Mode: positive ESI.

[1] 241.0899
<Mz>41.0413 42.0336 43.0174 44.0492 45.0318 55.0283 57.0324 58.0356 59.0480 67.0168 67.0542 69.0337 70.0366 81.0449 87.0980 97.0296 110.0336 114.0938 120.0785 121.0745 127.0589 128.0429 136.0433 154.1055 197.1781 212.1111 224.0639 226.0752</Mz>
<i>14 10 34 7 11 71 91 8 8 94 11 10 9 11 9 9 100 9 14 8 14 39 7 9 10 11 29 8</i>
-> Neutral losses: NH3 to 224.0639. [M+H-H2O]+ of C9H14N4O5; best candidate, uncertain: Acadesine, NC(=O)c1ncn(C2OC(CO)C(O)C2O)c1N. Eluted at 5.1 min. Collision energy 20.
Structure candidates for C9H14N4O5 [M+H-H2O]+, most likely first: 0.61 Acadesine, NC(=O)c1ncn(C2OC(CO)C(O)C2O)c1N; 0.39 none of these

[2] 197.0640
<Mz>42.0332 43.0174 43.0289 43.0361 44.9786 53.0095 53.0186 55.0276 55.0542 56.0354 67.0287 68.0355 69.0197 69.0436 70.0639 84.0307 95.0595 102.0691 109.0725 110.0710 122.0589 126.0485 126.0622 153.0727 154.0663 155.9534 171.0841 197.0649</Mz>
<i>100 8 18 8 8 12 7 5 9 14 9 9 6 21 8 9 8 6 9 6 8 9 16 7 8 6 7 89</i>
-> Tentative composition C7H9N4O3+. Eluted at 5.1 min. Collision energy 20.
Structure candidates for C7H8N4O3 [M+H]+, most likely first: 0.10 6,8-dihydroxy-3,7-dimethylpurin-2-one, Cn1c(=O)[nH]c(=O)c2c1[nH]c(=O)n2C; 0.04 Cn1c(=O)[nH]c(=O)c2[nH]c(=O)n(C)c21; 0.86 none of these

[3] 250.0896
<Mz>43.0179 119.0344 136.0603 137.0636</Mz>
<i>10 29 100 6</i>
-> By mass alone: 43.0179 C2H3O+. Formula candidates: C9H16NO7+ 0.46. Eluted at 5.1 min. Collision energy 20.

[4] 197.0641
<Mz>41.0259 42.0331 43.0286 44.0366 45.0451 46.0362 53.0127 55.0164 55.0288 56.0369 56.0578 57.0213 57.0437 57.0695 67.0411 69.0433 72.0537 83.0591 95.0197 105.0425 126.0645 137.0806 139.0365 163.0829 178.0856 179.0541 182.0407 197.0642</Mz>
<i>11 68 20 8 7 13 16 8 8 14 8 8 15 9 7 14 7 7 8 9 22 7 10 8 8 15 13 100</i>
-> Neutral losses: H2O to 179.0541. Composition C7H9N4O3+; not identified further. This scan alone may not settle the call. Eluted at 5.1 min. Collision energy 20.
Structure candidates for C7H8N4O3 [M+H]+, most likely first: 0.28 6,8-dihydroxy-3,7-dimethylpurin-2-one, Cn1c(=O)[nH]c(=O)c2c1[nH]c(=O)n2C; 0.10 Cn1c(=O)[nH]c(=O)c2[nH]c(=O)n(C)c21; 0.04 1,7-dimethyluric acid, Cn1c(=O)[nH]c2[nH]c(=O)n(C)c2c1=O; 0.58 none of these

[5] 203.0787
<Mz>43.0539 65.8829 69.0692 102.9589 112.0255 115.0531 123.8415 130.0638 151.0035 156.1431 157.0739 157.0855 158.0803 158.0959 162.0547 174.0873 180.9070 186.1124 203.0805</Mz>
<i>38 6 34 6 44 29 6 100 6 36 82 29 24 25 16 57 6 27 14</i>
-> Neutral losses: CH2O2 to 157.0739. Tentative composition C9H12N2NaO2+. This ion alone may not settle the call. Eluted at 5.1 min. Collision energy 20.

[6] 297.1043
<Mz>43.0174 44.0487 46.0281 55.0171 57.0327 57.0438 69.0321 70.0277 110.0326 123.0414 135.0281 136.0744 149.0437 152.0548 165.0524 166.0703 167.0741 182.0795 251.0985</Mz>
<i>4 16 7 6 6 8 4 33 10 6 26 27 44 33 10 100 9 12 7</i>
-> By mass alone: 110.0326 C4H4N3O+, 70.0277 C3H4NO+, 57.0438 C2H5N2+, 57.0327 C3H5O+, 55.0171 C3H3O+, 44.0487 C2H6N+. Eluted at 5.1 min. Collision energy 20.

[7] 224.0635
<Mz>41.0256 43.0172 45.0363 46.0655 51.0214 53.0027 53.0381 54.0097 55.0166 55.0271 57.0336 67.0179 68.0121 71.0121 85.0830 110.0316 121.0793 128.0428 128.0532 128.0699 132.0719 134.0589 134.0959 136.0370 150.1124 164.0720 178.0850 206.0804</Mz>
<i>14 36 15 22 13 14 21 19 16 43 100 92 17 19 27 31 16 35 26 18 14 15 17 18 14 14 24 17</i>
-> Tentative composition C9H10N3O4+. This ion alone may not settle the call. Eluted at 5.1 min. Collision energy 20.

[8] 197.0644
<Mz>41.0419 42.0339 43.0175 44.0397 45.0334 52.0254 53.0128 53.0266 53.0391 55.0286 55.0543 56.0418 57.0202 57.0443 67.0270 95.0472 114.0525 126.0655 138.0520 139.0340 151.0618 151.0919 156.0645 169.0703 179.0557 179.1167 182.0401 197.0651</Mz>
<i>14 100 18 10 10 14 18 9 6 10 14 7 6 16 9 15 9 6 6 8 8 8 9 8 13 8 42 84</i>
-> Neutral losses: H2O to 179.0557. Composition C7H9N4O3+; not identified further. This scan alone may not settle the call. Eluted at 5.1 min. Collision energy 20.
Structure candidates for C7H8N4O3 [M+H]+, most likely first: 0.28 6,8-dihydroxy-3,7-dimethylpurin-2-one, Cn1c(=O)[nH]c(=O)c2c1[nH]c(=O)n2C; 0.04 Cn1c(=O)n(C)c2c(=O)[nH]c(=O)[nH]c21; 0.04 1,7-dimethyluric acid, Cn1c(=O)[nH]c2[nH]c(=O)n(C)c2c1=O; 0.64 none of these

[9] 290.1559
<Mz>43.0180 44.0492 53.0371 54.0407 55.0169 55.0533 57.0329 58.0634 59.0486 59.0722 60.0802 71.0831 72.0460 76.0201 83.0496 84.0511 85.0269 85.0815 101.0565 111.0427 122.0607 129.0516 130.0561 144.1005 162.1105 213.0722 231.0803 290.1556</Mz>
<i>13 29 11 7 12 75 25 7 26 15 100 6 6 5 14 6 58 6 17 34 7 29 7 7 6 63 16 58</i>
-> Tentative composition C13H24NO6+. This scan alone may not settle the call. Eluted at 5.1 min. Collision energy 20.

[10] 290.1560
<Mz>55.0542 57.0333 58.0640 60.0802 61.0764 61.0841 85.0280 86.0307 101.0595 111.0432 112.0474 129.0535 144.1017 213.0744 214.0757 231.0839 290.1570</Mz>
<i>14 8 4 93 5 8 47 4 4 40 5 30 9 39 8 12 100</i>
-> Neutral losses: C3H9N to 231.0839. Tentatively the lipid CAR 6:1;O2 (C13H23NO6, [M+H]+). Eluted at 5.1 min. Collision energy 20.

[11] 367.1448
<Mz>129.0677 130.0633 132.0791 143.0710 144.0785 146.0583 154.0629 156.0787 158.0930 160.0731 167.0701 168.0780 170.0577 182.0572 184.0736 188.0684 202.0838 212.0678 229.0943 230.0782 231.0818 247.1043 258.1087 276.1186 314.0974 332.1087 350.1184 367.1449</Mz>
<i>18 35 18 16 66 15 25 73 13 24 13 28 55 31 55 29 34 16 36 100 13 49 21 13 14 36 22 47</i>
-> Possibly a dimer of the ion at 184.0736. Neutral losses: NH3 to 350.1184, H2O + NH3 to 332.1087. Formula candidates: C17H23N2O7+ 0.28. Eluted at 5.1 min. Collision energy 20.

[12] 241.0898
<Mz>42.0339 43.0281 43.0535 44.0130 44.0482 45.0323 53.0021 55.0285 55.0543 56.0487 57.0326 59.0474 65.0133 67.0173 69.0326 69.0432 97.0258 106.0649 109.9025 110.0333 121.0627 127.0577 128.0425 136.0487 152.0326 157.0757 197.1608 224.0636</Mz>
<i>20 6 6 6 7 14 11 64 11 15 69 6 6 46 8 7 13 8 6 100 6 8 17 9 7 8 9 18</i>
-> Neutral losses: NH3 to 224.0636. Composition C9H13N4O4+; not identified further. This scan alone may not settle the call. Eluted at 5.1 min. Collision energy 20.
Structure candidates, most likely first: 0.30 Acadesine, NC(=O)c1ncn(C2OC(CO)C(O)C2O)c1N as [M+H-H2O]+; 0.06 NC(=O)c1ncn2c1NCC1OC2C(O)C1O as [M+H]+; 0.03 C=C1OC(n2cnc(C(N)=O)c2N)C(O)C1O as [M+H]+ (in silico); 0.61 none of these

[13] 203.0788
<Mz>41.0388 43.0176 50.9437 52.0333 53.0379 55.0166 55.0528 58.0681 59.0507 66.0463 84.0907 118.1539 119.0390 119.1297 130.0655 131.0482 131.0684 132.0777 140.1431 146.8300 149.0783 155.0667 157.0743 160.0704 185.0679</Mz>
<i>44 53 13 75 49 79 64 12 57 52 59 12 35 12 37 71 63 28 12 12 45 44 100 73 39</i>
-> Neutral losses: H2O to 185.0679, CH2O2 to 157.0743. Tentative composition C9H12N2NaO2+. This ion alone may not settle the call. Eluted at 5.1 min. Collision energy 20.

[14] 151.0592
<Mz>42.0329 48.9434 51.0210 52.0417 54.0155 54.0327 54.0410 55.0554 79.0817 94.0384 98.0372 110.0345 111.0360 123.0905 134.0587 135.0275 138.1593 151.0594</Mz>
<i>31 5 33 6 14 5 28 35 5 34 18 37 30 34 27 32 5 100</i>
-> Composition C6H7N4O+; not identified further. This scan alone may not settle the call. Eluted at 5.1 min. Collision energy 20.

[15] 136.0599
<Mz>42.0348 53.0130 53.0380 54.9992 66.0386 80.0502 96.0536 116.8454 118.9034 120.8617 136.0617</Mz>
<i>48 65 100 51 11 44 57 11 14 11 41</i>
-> Tentative composition C5H6N5+. This scan alone may not settle the call. Eluted at 5.1 min. Collision energy 20.

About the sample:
Sample origin: Homo sapiens
Mass spectrometer: Bruker TIMS tof MS
Study design: Evaluates filter aided sample preparation (FASP) as a way to isolate both protein and metabolite fractions from one urine sample. Metabolite profiles of FASP filtrate and FASP residue (concentrate) are compared with untreated raw urine by LC-MS.
Run details: material: urine; extract: FASP filtrate; chromatography: Reversed phase; Bruker Intensity Solo 1.8 C18-2 (2.1 × 100 mm 1.8 μm 90 Å); factor: Metabolite peak Area; sample source: Urine
Title: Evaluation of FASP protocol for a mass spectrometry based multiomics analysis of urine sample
